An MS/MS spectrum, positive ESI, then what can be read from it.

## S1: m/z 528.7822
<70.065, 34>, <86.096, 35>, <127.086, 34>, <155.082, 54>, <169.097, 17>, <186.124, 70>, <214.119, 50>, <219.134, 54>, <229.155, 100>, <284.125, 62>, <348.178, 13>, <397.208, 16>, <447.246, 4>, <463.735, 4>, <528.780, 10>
By mass alone: 86.096 C5H12N+, 70.065 C4H8N+. Retention 6.0 min.

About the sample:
Organism: Burkholderia dolosa
Acquired on: impact II
Run details: time: 48 h; strain: AU0645; medium: LB; extract: solid-phase extraction
Study: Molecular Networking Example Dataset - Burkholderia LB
